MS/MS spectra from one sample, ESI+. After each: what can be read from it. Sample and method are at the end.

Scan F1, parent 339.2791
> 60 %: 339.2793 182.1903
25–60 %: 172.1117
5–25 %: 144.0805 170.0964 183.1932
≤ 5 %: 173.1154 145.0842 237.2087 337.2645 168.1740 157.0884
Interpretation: Likely formula C23H34N2 ([M+H]+, ion C23H35N2+). Observed at 6.0 min.
Annotated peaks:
- 170.0964 C12H12N+
- 182.1903 C12H24N+
- 339.2793 C23H35N2+ (precursor)

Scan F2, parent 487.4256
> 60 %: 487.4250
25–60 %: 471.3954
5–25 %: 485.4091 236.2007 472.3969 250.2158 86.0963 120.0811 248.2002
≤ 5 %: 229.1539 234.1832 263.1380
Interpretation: Likely formula C31H54N2O2 ([M+H]+, ion C31H55N2O2+). This scan alone may not settle the call. Observed at 6.0 min.
Annotated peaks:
- 86.0963 C5H12N+
- 234.1832 C15H24NO+
- 236.2007 C15H26NO+
- 248.2002 C16H26NO+
- 250.2158 C16H28NO+
- 471.3954 C30H51N2O2+ (loss of CH4)
- 487.4250 C31H55N2O2+ (precursor)

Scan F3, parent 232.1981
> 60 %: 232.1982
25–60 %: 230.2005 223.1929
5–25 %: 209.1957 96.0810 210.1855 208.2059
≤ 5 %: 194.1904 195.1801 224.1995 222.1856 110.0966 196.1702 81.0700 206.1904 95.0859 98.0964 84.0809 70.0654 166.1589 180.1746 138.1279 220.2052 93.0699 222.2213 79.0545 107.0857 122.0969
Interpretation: Unassigned. Observed at 6.1 min.

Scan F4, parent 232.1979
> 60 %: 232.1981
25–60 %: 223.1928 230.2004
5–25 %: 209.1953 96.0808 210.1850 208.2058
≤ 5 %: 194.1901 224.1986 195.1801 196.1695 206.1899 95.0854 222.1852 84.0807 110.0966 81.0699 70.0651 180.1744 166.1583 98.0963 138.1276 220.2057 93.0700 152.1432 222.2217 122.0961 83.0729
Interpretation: No annotation. Observed at 6.1 min.

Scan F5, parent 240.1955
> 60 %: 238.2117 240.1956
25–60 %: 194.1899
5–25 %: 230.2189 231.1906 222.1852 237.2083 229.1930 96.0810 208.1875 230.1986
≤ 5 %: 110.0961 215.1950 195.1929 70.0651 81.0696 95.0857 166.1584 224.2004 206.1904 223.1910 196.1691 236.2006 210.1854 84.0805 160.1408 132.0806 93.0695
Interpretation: Ion formula probably C14H26NO2+. Observed at 6.1 min.

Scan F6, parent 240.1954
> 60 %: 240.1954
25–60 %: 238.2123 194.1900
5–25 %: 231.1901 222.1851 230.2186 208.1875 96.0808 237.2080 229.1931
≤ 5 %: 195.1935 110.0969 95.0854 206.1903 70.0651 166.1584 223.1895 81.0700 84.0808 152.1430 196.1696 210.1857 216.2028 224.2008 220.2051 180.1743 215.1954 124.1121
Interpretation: Ion formula probably C14H26NO2+. Observed at 6.1 min.

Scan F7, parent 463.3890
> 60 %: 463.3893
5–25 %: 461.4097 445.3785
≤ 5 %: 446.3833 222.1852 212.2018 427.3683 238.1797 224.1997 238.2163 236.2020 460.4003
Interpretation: Likely formula C28H50N2O3 ([M+H]+, ion C28H51N2O3+). Class: Piperidines. Observed at 6.1 min.
Structure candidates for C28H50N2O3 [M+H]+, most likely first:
- 0.30 xestospongin B, OC12CCCCCCC3CCN4CCCC(CCCCCCC5CCN(CCC1)C2O5)C4O3
- 0.04 hydroxyxestospongin A, OC1CC2CCCCCCC3CCN4CCCC(CCCCCCC5CCN(C1)C2O5)C4O3
- 0.66 other
Annotated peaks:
- 212.2018 C13H26NO+
- 222.1852 C14H24NO+
- 224.1997 C14H26NO+
- 236.2020 C15H26NO+
- 238.1797 C14H24NO2+
- 238.2163 C15H28NO+
- 427.3683 C28H47N2O+ (loss of 2 H2O)
- 445.3785 C28H49N2O2+ (loss of H2O)
- 463.3893 C28H51N2O3+ (precursor)

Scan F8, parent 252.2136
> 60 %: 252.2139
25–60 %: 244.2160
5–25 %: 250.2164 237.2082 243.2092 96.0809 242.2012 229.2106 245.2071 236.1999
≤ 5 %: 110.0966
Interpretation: Unassigned. Observed at 6.2 min.

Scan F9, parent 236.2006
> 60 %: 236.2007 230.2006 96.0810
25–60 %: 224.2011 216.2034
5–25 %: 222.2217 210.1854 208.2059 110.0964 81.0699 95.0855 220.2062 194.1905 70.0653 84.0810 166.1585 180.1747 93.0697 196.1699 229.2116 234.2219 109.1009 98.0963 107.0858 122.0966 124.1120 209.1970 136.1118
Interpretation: Ion formula C15H26NO+; adduct and structure open. This ion alone may not settle the call. Observed at 6.2 min.
Annotated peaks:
- 70.0653 C4H8N+
- 81.0699 C6H9+
- 84.0810 C5H10N+
- 93.0697 C7H9+
- 95.0855 C7H11+
- 96.0810 C6H10N+
- 98.0963 C6H12N+
- 107.0858 C8H11+
- 109.1009 C8H13+
- 110.0964 C7H12N+
- 122.0966 C8H12N+
- 124.1120 C8H14N+
- 136.1118 C9H14N+
- 166.1585 C11H20N+ (loss of C4H6O)
- 180.1747 C12H22N+ (loss of C3H4O)
- 194.1905 C13H24N+ (loss of C2H2O)
- 196.1699 C12H22NO+ (loss of C3H4)
- 208.2059 C14H26N+ (loss of CO)
- 210.1854 C13H24NO+ (loss of C2H2)
- 236.2007 C15H26NO+ (precursor)

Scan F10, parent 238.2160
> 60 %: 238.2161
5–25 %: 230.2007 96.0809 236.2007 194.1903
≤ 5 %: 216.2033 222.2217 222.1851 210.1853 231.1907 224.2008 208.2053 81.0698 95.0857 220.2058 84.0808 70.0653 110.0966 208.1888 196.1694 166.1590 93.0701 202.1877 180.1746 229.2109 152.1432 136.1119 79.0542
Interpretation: Likely formula C15H27NO ([M+H]+, ion C15H28NO+). Observed at 6.3 min.
Annotated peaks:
- 70.0653 C4H8N+
- 79.0542 C6H7+
- 81.0698 C6H9+
- 84.0808 C5H10N+
- 93.0701 C7H9+
- 95.0857 C7H11+
- 96.0809 C6H10N+
- 110.0966 C7H12N+
- 136.1119 C9H14N+
- 152.1432 C10H18N+ (loss of C5H10O)
- 166.1590 C11H20N+ (loss of C4H8O)
- 180.1746 C12H22N+ (loss of C3H6O)
- 194.1903 C13H24N+ (loss of C2H4O)
- 196.1694 C12H22NO+ (loss of C3H6)
- 208.2053 C14H26N+ (loss of CH2O)
- 210.1853 C13H24NO+ (loss of C2H4)
- 220.2058 C15H26N+ (loss of H2O)
- 222.1851 C14H24NO+ (loss of CH4)
- 224.2008 C14H26NO+ (loss of CH2)
- 238.2161 C15H28NO+ (precursor)

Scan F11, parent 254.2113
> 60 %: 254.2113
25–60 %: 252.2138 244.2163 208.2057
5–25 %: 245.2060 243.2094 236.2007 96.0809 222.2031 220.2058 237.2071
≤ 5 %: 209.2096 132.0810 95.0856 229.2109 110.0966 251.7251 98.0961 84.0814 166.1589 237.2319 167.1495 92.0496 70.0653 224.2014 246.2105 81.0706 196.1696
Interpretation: Ion formula C15H28NO2+; adduct and structure open. Observed at 6.3 min.

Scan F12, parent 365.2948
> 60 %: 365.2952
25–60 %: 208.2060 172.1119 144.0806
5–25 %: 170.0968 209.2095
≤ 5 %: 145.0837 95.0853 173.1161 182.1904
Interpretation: Likely formula C25H36N2 ([M+H]+, ion C25H37N2+). Observed at 6.3 min.
Annotated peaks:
- 95.0853 C7H11+
- 170.0968 C12H12N+
- 182.1904 C12H24N+
- 208.2060 C14H26N+
- 365.2952 C25H37N2+ (precursor)

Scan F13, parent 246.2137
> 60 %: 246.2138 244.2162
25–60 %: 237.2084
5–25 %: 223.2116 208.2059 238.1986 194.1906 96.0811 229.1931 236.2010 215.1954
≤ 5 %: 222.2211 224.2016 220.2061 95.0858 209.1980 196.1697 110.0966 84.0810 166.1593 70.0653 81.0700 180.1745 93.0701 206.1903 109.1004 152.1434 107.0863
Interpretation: Unassigned. Observed at 6.3 min.

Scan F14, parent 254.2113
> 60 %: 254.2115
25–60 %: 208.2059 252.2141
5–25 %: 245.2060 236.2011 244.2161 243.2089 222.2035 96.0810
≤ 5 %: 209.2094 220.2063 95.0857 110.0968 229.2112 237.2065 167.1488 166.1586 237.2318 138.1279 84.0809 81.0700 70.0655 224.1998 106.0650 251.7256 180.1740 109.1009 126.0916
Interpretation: Ion formula C15H28NO2+; adduct and structure open. Observed at 6.3 min.

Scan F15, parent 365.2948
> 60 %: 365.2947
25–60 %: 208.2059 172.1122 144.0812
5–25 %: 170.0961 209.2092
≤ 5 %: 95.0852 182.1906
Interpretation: Likely formula C25H36N2 ([M+H]+, ion C25H37N2+). Class: Indoles and derivatives. Observed at 6.3 min.
Annotated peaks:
- 95.0852 C7H11+
- 170.0961 C12H12N+
- 182.1906 C12H24N+
- 208.2059 C14H26N+
- 365.2947 C25H37N2+ (precursor)

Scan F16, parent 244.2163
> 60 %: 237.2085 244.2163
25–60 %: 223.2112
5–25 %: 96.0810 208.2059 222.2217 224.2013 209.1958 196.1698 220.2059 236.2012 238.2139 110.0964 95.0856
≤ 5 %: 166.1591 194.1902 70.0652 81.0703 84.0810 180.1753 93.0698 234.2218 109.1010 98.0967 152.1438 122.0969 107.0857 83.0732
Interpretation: Not annotated. Observed at 6.3 min.

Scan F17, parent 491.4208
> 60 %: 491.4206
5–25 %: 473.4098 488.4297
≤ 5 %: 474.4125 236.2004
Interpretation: Likely formula C30H54N2O3 ([M+H]+, ion C30H55N2O3+). Class: Piperidines. Observed at 6.3 min.
Annotated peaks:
- 236.2004 C15H26NO+
- 473.4098 C30H53N2O2+ (loss of H2O)
- 491.4206 C30H55N2O3+ (precursor)

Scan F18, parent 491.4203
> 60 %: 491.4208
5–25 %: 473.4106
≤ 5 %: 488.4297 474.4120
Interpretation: Ion formula probably C30H55N2O3+. This scan alone may not settle the call. Observed at 6.4 min.
Annotated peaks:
- 473.4106 C30H53N2O2+ (loss of H2O)
- 491.4208 C30H55N2O3+ (precursor)

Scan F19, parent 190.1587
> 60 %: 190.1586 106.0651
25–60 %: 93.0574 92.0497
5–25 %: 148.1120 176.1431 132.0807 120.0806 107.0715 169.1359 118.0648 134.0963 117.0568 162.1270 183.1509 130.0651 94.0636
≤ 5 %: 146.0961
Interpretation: Likely formula C13H19N ([M+H]+, ion C13H20N+). Class: Pyridines and derivatives. Observed at 6.4 min.
Structure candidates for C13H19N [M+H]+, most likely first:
- 0.32 3-oct-7-enylpyridine, C=CCCCCCCc1cccnc1
- 0.07 2-oct-7-enylpyridine, C=CCCCCCCc1ccccn1
- 0.03 3-(5-cyclopropylpentyl)pyridine, c1cncc(CCCCCC2CC2)c1
- 0.58 other
Annotated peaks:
- 92.0497 C6H6N+ (loss of C7H14)
- 106.0651 C7H8N+ (loss of C6H12)
- 118.0648 C8H8N+ (loss of C5H12)

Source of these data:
Sample origin: Xestospongia (sponge)
Study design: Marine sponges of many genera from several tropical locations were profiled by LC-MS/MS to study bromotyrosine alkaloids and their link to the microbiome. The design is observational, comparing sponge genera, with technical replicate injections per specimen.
This injection: extract: dichloromethane-methanol (1:1); setting: Solomon Islands; material: frozen sponge tissue; method: C18 reversed phase, positive ESI, Bruker ImpactII Qq-TOF
Dataset: Mass spec data for marine sponges of disparate phylogeny
Repository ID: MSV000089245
